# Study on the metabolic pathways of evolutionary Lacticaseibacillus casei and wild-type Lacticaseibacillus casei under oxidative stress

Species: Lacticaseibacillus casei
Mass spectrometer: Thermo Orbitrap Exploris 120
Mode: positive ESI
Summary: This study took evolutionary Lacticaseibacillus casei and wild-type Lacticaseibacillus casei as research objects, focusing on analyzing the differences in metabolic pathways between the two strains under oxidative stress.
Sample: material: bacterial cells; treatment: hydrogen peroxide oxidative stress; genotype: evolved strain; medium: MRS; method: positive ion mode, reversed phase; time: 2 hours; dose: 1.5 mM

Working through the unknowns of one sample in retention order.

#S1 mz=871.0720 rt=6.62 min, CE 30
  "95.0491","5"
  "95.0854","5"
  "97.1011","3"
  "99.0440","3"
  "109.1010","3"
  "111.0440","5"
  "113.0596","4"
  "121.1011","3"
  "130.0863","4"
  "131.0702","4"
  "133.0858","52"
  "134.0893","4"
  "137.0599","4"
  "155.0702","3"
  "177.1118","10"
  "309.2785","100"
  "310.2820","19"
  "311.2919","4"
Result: Fragments with one fitting formula: 133.0858 C6H13O3+, 111.0440 C6H7O2+, 95.0854 C7H11+. Often a marker: 133.0858 (polyethylene glycol unit); isomers are possible. The spectrum may be mixed.

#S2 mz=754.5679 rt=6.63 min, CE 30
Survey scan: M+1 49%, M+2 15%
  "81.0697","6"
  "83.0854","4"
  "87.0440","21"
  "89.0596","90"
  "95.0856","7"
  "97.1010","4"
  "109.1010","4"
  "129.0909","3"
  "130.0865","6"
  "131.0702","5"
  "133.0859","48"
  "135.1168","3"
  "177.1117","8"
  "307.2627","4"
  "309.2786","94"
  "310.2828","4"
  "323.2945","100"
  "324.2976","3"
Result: Candidate ion formulas, none certain: C39H80NO12+, score 0.65. Fragments with one fitting formula: 133.0859 C6H13O3+, 130.0865 C6H12NO2+, 95.0856 C7H11+, 89.0596 C4H9O2+, 87.0440 C4H7O2+, 81.0697 C6H9+. Often a marker: 133.0859 (polyethylene glycol unit), 89.0596 (polyethylene glycol unit); isomers are possible.

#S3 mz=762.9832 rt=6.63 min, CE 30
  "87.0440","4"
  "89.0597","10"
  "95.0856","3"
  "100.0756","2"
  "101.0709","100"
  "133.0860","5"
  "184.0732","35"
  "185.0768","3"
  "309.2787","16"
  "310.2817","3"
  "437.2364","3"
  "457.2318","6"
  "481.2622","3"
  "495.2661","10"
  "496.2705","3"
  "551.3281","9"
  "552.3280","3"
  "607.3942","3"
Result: Fragments with one fitting formula: 133.0860 C6H13O3+, 101.0709 C4H9N2O+, 89.0597 C4H9O2+. The spectrum may be mixed.
